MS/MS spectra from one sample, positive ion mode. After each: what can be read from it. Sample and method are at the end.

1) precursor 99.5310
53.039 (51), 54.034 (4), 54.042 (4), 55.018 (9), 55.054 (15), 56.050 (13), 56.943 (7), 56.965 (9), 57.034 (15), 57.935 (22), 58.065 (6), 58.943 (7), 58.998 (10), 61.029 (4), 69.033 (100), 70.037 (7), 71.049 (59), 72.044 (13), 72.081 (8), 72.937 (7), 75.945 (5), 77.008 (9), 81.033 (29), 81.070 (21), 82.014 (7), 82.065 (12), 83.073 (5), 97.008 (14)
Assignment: Unassigned. RT = 224 s

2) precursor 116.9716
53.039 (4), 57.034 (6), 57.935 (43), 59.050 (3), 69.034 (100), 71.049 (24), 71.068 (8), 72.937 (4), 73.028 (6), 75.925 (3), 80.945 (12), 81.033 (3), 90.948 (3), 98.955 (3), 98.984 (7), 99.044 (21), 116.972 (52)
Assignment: Likely inorganic or metal-containing ion. A better scan would help confirm this. RT = 225 s

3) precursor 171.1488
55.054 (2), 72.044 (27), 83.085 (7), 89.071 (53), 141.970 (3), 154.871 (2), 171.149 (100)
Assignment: Likely formula C9H18N2O ([M+H]+, ion C9H19N2O+). RT = 226 s.
Candidates for C9H18N2O [M+H]+, with the chance of each: 3-Cyclohexyl-1,1-dimethylurea, CN(C)C(=O)NC1CCCCC1: 0.28; none of these: 0.72
Peaks: 171.149 C9H19N2O+ precursor; 89.071 C3H9N2O+ (loss of C6H10); 83.085 C6H11+ (loss of C3H8N2O); 72.044 C3H6NO+ (loss of C6H13N)

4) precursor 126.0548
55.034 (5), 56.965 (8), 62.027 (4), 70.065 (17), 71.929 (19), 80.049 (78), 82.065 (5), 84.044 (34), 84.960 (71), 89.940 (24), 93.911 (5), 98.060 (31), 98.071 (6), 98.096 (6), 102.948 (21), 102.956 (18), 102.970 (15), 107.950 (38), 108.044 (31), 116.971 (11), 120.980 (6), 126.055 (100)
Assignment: Composition C6H8NO2+; not identified further. RT = 228 s

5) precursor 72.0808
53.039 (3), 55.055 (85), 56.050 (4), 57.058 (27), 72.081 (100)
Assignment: Composition C4H10N+; not identified further. RT = 229 s.
Peaks: 72.081 C4H10N+ precursor; 56.050 C3H6N+ (loss of CH4); 55.055 C4H7+ (loss of NH3)

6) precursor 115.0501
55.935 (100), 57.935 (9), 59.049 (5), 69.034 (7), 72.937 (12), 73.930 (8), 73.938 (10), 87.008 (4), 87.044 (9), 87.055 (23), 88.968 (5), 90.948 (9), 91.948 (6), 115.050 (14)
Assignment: Likely formula C4H6N2O2 ([M+H]+, ion C4H7N2O2+). Much of the strong signal is not assigned to this ion. RT = 234 s

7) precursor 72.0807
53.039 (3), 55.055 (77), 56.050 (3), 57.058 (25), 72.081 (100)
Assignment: Composition C4H10N+; not identified further. RT = 235 s.
Peaks: 72.081 C4H10N+ precursor; 56.050 C3H6N+ (loss of CH4); 55.055 C4H7+ (loss of NH3)

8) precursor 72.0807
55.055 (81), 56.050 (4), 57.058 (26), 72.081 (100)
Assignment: Composition C4H10N+; not identified further. RT = 241 s.
Peaks: 72.081 C4H10N+ precursor; 56.050 C3H6N+ (loss of CH4); 55.055 C4H7+ (loss of NH3)

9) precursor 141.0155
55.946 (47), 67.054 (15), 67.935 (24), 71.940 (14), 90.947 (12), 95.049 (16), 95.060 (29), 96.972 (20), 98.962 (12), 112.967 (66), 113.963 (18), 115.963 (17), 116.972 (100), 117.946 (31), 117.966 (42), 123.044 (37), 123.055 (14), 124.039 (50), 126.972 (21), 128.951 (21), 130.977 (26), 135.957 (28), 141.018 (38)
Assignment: Likely inorganic or metal-containing ion. RT = 243 s

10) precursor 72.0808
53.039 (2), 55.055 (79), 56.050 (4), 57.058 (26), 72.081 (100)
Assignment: Likely formula C4H9N ([M+H]+, ion C4H10N+). RT = 247 s.
Candidates, with the chance of each: Pyrrolidine, C1CCNC1 as [M+H]+: 0.38; 1-amino-2-methylpropan-2-ol, CC(C)(O)CN as [M+H-H2O]+: 0.05; none of these: 0.57
Peaks: 72.081 C4H10N+ precursor; 56.050 C3H6N+ (loss of CH4); 55.055 C4H7+ (loss of NH3)

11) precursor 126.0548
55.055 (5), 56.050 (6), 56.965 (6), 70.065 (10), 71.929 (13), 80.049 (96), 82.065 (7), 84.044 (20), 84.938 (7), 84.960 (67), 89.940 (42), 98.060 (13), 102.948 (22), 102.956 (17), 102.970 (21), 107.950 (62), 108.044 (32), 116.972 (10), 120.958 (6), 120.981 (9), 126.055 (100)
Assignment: Composition C6H8NO2+; not identified further. RT = 248 s

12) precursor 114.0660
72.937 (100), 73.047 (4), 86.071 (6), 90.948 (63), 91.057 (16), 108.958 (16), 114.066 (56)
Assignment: Composition C4H8N3O+; not identified further. A better scan would help confirm this. Much of the strong signal is not assigned to this ion. RT = 249 s

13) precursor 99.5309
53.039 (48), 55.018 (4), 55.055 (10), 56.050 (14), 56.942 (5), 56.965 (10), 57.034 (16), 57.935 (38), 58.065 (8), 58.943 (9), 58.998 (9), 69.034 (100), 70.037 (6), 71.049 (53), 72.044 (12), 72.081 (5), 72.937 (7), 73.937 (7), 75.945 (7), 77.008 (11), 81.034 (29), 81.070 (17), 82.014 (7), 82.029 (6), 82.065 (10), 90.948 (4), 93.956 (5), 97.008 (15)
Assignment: No confident match or formula. RT = 249 s

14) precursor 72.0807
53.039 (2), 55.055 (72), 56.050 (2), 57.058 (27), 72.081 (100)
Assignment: Likely formula C4H9N ([M+H]+, ion C4H10N+). RT = 254 s.
Candidates, with the chance of each: Pyrrolidine, C1CCNC1 as [M+H]+: 0.38; 1-amino-2-methylpropan-2-ol, CC(C)(O)CN as [M+H-H2O]+: 0.05; none of these: 0.57
Peaks: 72.081 C4H10N+ precursor; 55.055 C4H7+ (loss of NH3)

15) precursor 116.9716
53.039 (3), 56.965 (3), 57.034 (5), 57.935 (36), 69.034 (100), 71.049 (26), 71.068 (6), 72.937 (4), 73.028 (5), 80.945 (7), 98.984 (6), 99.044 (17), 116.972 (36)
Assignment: Likely inorganic or metal-containing ion. A better scan would help confirm this. RT = 256 s

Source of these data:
Species: Homo sapiens
Preparation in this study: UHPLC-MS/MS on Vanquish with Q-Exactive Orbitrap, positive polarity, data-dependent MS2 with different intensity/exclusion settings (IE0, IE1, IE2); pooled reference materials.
Material: plasma (reference material SRM 1950)
Method: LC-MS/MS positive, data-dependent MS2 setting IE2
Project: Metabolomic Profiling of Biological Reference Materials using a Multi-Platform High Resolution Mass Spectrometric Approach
